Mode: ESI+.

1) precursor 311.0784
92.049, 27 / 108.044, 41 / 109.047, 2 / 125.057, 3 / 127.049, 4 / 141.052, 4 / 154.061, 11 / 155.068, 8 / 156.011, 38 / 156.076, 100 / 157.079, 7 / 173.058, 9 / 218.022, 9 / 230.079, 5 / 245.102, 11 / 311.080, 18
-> [M+H]+ of C12H14N4O4S, probably Sulfadimethoxine, COc1cc(NS(=O)(=O)c2ccc(N)cc2)nc(OC)n1. Class: Benzene and substituted derivatives. (p = 0.79). Retention time: 3.9 min.
Candidates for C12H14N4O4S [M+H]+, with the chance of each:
- Sulfadimethoxine, COc1cc(NS(=O)(=O)c2ccc(N)cc2)nc(OC)n1 (79%)
- sulphamoprine, COc1cc(OC)nc(NS(=O)(=O)c2ccc(N)cc2)n1 (9%)
- Sulfadoxine, COc1ncnc(NS(=O)(=O)c2ccc(N)cc2)c1OC (5%)
- other (7%)
Fragment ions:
- 92.049 C6H6N+ from *c1ccc(N)cc1
- 108.044 C6H6NO+
- 154.061 C6H8N3O2+ from *Nc1cc(OC)nc(OC)n1
- 156.011 C6H6NO2S+ from *S(=O)(=O)c1ccc(N)cc1
- 156.076 C6H10N3O2+ from *Nc1cc(OC)nc(OC)n1
- 218.022 C6H8N3O4S+ from *S(=O)(=O)Nc1cc(OC)nc(OC)n1
- 245.102 C12H13N4O2+
- 311.080 C12H15N4O4S+ precursor

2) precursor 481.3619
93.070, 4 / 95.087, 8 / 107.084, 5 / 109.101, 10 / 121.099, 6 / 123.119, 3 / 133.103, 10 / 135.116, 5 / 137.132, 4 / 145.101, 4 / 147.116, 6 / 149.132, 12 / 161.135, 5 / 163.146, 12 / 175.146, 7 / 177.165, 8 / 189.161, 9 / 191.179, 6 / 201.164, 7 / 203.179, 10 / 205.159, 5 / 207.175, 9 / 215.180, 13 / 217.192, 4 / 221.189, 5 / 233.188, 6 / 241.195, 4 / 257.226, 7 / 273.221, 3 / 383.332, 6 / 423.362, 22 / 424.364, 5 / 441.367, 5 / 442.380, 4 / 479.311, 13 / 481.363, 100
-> Composition C30H50NaO3+; not identified further. A better scan would help confirm this. Retention time: 7.3 min.

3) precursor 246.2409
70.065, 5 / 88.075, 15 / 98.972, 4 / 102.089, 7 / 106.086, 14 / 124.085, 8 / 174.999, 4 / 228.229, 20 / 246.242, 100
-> Composition C14H32NO2+; not identified further. A better scan would help confirm this. Retention time: 4.5 min.

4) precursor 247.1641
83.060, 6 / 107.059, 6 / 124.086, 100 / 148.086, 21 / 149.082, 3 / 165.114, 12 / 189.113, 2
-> Tentative composition C12H19N6+. (p = 0.74). Retention time: 8.8 min.
Fragment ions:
- 83.060 C4H7N2+
- 107.059 C6H7N2+
- 124.086 C6H10N3+
- 148.086 C8H10N3+

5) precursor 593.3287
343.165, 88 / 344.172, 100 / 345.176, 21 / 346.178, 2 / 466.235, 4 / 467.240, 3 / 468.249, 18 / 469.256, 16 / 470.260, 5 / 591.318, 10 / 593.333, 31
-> C33H45N4O6+; most likely C33H44N4O6 as [M+H]+. No structure assigned. Class: Tetrapyrroles and derivatives. (p = 0.73). Retention time: 4.1 min.
Candidates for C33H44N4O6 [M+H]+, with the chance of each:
- CCC1=C(C)C(Cc2[nH]c(C=C3N=C(CC4NC(=O)C(C)C4CC)C(C)=C3CCC(=O)O)c(CCC(=O)O)c2C)NC1=O (in silico) (16%)
- other (84%)
Fragment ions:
- 343.165 C19H23N2O4+
- 344.172 C22H22N3O+
- 469.256 C28H37O6+
- 593.333 C33H45N4O6+ precursor

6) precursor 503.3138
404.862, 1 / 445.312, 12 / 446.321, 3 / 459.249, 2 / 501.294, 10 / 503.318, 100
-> C24H48NaO9+; most likely C24H48O9 as [M+Na]+. No structure assigned. A better scan would help confirm this. (p = 0.74). Retention time: 6.6 min.
Candidates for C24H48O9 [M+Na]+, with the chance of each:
- CCCCCCCCCCOCCOCCOCCOCCOCCOCCOCC(=O)O (33%)
- other (67%)

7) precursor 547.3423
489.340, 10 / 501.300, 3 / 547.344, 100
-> C26H52NaO10+; most likely C26H52O10 as [M+Na]+. No structure assigned. A better scan would help confirm this. (p = 0.84). Retention time: 6.6 min.
Candidates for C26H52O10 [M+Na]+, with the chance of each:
- CCCCCCCCCCOCCOCCOCCOCCOCCOCCOCCOCC(=O)O (37%)
- other (63%)
Fragment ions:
- 489.340 C26H49O8+
- 501.300 C24H46NaO9+
- 547.344 C26H52NaO10+ precursor

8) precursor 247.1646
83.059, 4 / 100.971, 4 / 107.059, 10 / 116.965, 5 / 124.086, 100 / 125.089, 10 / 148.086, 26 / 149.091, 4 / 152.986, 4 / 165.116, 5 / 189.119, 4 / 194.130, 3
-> Tentative composition C12H19N6+. A better scan would help confirm this. (p = 0.82). Retention time: 8.2 min.
Fragment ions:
- 124.086 C6H10N3+
- 148.086 C8H10N3+

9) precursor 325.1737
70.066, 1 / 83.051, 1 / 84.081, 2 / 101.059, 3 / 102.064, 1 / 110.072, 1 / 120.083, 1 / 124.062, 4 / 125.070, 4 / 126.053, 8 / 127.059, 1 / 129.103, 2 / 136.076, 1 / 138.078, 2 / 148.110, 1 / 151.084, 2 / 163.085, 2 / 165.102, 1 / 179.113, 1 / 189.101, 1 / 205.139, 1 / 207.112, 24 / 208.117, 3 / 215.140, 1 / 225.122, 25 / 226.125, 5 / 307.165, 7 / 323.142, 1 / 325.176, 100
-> C16H25N2O5+; most likely C16H24N2O5 as [M+H]+. No structure assigned. A better scan would help confirm this. (p = 0.73). Retention time: 2.7 min.
Fragment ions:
- 70.066 C4H8N+
- 84.081 C5H10N+
- 101.059 C5H9O2+
- 124.062 C6H8N2O+•
- 125.070 C6H9N2O+
- 163.085 C9H11N2O+
- 189.101 C11H13N2O+
- 207.112 C11H15N2O2+
- 225.122 C11H17N2O3+
- 325.176 C16H25N2O5+ precursor

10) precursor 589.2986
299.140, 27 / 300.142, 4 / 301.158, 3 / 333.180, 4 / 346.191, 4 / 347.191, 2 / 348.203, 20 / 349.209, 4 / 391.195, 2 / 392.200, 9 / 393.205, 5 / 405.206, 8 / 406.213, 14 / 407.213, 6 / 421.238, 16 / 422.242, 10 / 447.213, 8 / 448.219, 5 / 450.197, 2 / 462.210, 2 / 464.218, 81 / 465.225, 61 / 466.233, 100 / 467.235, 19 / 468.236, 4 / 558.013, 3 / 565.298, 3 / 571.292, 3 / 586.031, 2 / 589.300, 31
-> C33H41N4O6+; most likely C33H40N4O6 as [M+H]+. No structure assigned. Class: Tetrapyrroles and derivatives. (p = 0.86). Retention time: 4.6 min.
Candidates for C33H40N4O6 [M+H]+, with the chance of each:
- CC=C1C(=CC2=NC(=Cc3[nH]c(CC4NC(=O)C(CC)=C4C)c(C)c3CCC(=O)O)C(CCC(=O)O)=C2C)NC(=O)C1C (in silico) (13%)
- other (87%)
Fragment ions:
- 333.180 C18H25N2O4+
- 392.200 C28H26NO+
- 406.213 C29H28NO+
- 407.213 C21H31N2O6+
- 422.242 C25H32N3O3+
- 447.213 C28H31O5+
- 448.219 C26H30N3O4+
- 464.218 C31H30NO3+
- 465.225 C28H33O6+
- 589.300 C33H41N4O6+ precursor

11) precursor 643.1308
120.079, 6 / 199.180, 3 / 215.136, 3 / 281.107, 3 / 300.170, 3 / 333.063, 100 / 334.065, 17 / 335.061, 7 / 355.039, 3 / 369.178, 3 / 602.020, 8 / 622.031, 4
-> Tentative composition C24H28N8NaO8S2+. (p = 0.79). Retention time: 3.9 min.

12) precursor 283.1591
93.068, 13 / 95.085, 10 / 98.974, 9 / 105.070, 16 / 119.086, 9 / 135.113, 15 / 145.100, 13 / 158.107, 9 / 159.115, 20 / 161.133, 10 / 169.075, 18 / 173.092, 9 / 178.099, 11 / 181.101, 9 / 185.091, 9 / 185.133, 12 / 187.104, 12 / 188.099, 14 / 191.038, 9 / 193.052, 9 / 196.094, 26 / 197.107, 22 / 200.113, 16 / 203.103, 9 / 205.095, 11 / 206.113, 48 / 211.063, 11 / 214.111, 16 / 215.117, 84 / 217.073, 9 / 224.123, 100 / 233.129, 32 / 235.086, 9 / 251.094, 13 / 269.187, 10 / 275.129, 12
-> No confident formula. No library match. Retention time: 5.0 min.

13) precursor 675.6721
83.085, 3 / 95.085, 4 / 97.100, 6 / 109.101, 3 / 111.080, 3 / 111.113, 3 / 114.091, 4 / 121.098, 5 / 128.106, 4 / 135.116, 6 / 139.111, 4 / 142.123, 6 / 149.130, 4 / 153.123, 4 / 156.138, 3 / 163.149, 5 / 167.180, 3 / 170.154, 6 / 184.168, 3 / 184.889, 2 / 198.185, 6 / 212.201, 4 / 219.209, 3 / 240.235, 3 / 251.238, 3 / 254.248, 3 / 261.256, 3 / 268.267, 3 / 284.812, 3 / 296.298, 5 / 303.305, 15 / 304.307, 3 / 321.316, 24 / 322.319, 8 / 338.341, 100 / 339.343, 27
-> Composition C44H87N2O2+; not identified further. A better scan would help confirm this. (p = 0.97). Retention time: 9.2 min.
Fragment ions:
- 95.085 C7H11+
- 97.100 C7H13+
- 114.091 C6H12NO+
- 128.106 C7H14NO+
- 135.116 C10H15+
- 198.185 C12H24NO+
- 338.341 C22H44NO+

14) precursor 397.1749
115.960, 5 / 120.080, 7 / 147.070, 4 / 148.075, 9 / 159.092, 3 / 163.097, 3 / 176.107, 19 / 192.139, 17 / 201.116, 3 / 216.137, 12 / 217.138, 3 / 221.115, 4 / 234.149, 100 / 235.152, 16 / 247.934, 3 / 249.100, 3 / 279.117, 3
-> Tentative composition C19H29N2O5S+. Class: Carboxylic acids and derivatives. (p = 0.81). Retention time: 3.6 min.
Fragment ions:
- 120.080 C8H10N+
- 148.075 C9H10NO+
- 176.107 C11H14NO+
- 192.139 C9H22NOS+
- 216.137 C14H18NO+
- 221.115 C13H17O3+
- 234.149 C14H20NO2+

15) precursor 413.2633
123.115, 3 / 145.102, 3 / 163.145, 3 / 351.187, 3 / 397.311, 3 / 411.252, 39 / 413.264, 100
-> Tentative composition C24H38NaO4+. A better scan would help confirm this. Retention time: 5.7 min.

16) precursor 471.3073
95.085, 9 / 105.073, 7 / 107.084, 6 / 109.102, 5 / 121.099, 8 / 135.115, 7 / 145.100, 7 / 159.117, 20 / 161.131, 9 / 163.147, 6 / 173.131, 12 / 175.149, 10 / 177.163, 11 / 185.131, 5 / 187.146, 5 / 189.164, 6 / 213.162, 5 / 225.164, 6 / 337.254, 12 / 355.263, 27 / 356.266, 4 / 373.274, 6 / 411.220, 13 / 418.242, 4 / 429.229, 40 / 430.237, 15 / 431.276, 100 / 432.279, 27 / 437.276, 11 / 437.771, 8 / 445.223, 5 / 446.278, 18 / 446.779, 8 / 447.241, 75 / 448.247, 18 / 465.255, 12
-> Tentative composition C29H43O5+. A better scan would help confirm this. Much of the strong signal is not assigned to this ion. Retention time: 4.9 min.

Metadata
Sample origin: Mus musculus
MS platform: maXis
Preparation in this study: Samples extracted in 1:1 methanol/water with sulfamethazine, homogenized, dried and resuspended with sulfadimethoxine; C18 reversed-phase UHPLC-MS/MS on a Q-Exactive.
This injection: material: cecal contents; genotype: TH-Cre; treatment: control virus (no DREADD) with C21; time: day 10 final
Accession: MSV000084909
